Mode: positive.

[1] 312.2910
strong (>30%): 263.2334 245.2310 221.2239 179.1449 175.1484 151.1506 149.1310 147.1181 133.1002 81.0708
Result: Best ion formula, uncertain: C19H38NO2+. Much of the strong signal is not assigned to this ion. RT = 12.4 min

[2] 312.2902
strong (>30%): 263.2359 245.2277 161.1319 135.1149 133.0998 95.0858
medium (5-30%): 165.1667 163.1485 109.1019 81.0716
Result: Ion formula C19H38NO2+; adduct and structure open. RT = 12.5 min

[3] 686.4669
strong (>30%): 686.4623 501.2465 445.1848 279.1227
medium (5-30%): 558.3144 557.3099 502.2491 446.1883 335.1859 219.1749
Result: Likely formula C40H60O8 ([M+NH4]+, ion C40H64NO8+). RT = 12.5 min.
Candidates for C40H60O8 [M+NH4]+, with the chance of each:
  CC(C)(C)c1cc(CCC(=O)OCC2(COC(=O)CCc3cc(C(C)(C)C)c(O)c(C(C)(C)C)c3)COCOC2)cc(C(C)(C)C)c1O (in silico) (17%)
  not listed (83%)
Annotated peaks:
  279.1227 C15H19O5+
  445.1848 C24H29O8+
  501.2465 C28H37O8+
  557.3099 C32H45O8+
  686.4623 C40H64NO8+ (precursor)

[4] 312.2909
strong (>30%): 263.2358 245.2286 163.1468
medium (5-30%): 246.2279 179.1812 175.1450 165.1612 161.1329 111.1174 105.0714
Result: Ion formula C19H38NO2+; adduct and structure open. RT = 12.5 min

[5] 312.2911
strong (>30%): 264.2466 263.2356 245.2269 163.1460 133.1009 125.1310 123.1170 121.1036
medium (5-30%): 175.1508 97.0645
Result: Ion formula C19H38NO2+; adduct and structure open. RT = 12.5 min

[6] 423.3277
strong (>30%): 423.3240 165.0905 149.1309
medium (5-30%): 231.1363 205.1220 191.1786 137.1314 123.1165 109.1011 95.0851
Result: Best ion formula, uncertain: C29H43O2+. RT = 12.7 min.
Candidates, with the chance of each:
  Vatiquinone, CC(C)=CCCC(C)=CCCC(C)=CCCC(C)(O)CCC1=C(C)C(=O)C(C)=C(C)C1=O as [M+H-H2O]+ (25%)
  CC(C)=CCCC(C)=CC=CC(C)=CCCC1(C)CCc2c(C)c(O)c(C)c(C)c2O1 as [M+H]+ (17%)
  not listed (58%)
Annotated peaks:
  95.0851 C7H11+
  109.1011 C8H13+
  137.1314 C10H17+
  165.0905 C10H13O2+
  191.1786 C14H23+
  205.1220 C13H17O2+
  231.1363 C15H19O2+
  423.3240 C29H43O2+ (precursor)

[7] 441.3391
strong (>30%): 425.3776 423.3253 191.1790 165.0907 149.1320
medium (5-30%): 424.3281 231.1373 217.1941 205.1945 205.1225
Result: Likely formula C29H44O3 ([M+H]+, ion C29H45O3+). RT = 12.7 min.
Candidates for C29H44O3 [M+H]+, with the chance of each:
  Vatiquinone, CC(C)=CCCC(C)=CCCC(C)=CCCC(C)(O)CCC1=C(C)C(=O)C(C)=C(C)C1=O (24%)
  13'-hydroxy-alpha-tocotrienol, CC(=CCCC(C)=CCCC(C)=CCCC1(C)CCc2c(C)c(O)c(C)c(C)c2O1)CO (6%)
  not listed (70%)
Annotated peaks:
  165.0907 C10H13O2+
  191.1790 C14H23+
  205.1225 C13H17O2+
  205.1945 C15H25+
  217.1941 C16H25+
  231.1373 C15H19O2+
  423.3253 C29H43O2+ (loss of H2O)

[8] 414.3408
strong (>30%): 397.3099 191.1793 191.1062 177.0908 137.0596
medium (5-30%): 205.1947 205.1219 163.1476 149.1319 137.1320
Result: [M+NH4]+ of C27H40O2; a weak lead is delta-Tocotrienol, CC(C)=CCCC(C)=CCCC(C)=CCCC1(C)CCc2cc(O)cc(C)c2O1 or something close to it. Likely class: Prenol lipids. RT = 12.8 min.
Candidates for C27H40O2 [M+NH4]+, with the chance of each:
  delta-Tocotrienol, CC(C)=CCCC(C)=CCCC(C)=CCCC1(C)CCc2cc(O)cc(C)c2O1 (9%)
  CC(C)=CCCC(C)=CCCC(C)=CCCC1(C)CCc2cc(O)c(C)cc2O1 (5%)
  CC(C)=CCCC(C)=CCCC(C)=CCCC1(C)CCc2c(ccc(O)c2C)O1 (4%)
  CC(C)=CCCC(C)=CCCC(C)=CCCC1(C)CCc2c(C)ccc(O)c2O1 (3%)
  not listed (79%)
Annotated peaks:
  137.0596 C8H9O2+
  137.1320 C10H17+
  163.1476 C12H19+
  177.0908 C11H13O2+
  191.1062 C12H15O2+
  191.1793 C14H23+
  205.1219 C13H17O2+
  205.1947 C15H25+
  397.3099 C27H41O2+ (loss of NH3)

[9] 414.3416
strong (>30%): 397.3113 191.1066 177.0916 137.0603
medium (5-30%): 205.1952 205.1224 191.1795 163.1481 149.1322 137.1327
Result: Precursor loses NH3 to 397.3113. Low-mass fragments fit 163.1481 C12H19+, 137.1327 C10H17+. No confident formula. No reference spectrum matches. RT = 12.8 min

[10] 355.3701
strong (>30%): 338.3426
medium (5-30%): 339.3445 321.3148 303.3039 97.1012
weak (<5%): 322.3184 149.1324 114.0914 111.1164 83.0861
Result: Best ion formula, uncertain: C22H47N2O+. RT = 12.8 min

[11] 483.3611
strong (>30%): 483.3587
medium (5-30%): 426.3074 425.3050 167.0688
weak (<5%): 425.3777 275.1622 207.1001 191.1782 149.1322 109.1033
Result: Best ion formula, uncertain: C30H47N2O3+. RT = 12.9 min.
Annotated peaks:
  167.0688 C9H11O3+
  191.1782 C14H23+
  207.1001 C12H15O3+
  275.1622 C17H23O3+
  425.3050 C28H41O3+ (loss of C2H6N2)
  483.3587 C30H47N2O3+ (precursor)

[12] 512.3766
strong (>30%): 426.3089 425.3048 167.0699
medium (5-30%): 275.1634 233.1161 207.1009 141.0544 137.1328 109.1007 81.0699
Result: Candidate ion formulas, none certain: C32H50NO4+, score 0.61. If C32H50NO4+: fragment formulas: 425.3048 C28H41O3+, 275.1634 C17H23O3+, 233.1161 C14H17O3+, 207.1009 C12H15O3+, 167.0699 C9H11O3+, 141.0544 C7H9O3+, 137.1328 C10H17+, 109.1007 C8H13+, 81.0699 C6H9+. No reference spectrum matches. RT = 12.9 min

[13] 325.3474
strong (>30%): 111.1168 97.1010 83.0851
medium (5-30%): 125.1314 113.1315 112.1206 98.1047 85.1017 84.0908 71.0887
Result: A weak lead: FOH 22:1, C22H44O, [M+H]+. RT = 12.9 min.
Annotated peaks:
  83.0851 C6H11+
  85.1017 C6H13+
  97.1010 C7H13+
  111.1168 C8H15+
  113.1315 C8H17+
  125.1314 C9H17+

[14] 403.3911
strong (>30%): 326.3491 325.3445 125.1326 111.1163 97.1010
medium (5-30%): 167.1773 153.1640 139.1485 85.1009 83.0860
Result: Low-mass fragments fit 153.1640 C11H21+, 139.1485 C10H19+, 125.1326 C9H17+, 111.1163 C8H15+, 97.1010 C7H13+, 85.1009 C6H13+, 83.0860 C6H11+. Candidate ion formulas, none certain: C23H51N2O3+, score 0.14. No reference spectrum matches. RT = 13.0 min

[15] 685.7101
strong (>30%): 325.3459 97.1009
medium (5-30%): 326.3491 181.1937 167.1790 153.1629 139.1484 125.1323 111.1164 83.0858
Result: Best ion formula, uncertain: C44H93O4+. Another ion of the same compound would help confirm this. RT = 13.0 min.
Annotated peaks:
  83.0858 C6H11+
  97.1009 C7H13+
  111.1164 C8H15+
  125.1323 C9H17+
  139.1484 C10H19+
  153.1629 C11H21+
  167.1790 C12H23+
  181.1937 C13H25+
  325.3459 C22H45O+

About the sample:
Source: Euphorbia hirta
MS platform: Maxis II q-TOF
Preparation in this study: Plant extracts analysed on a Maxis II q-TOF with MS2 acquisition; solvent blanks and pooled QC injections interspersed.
Material: stem
Project: Various plant parts
Keywords: Euphorbia, LC-MS
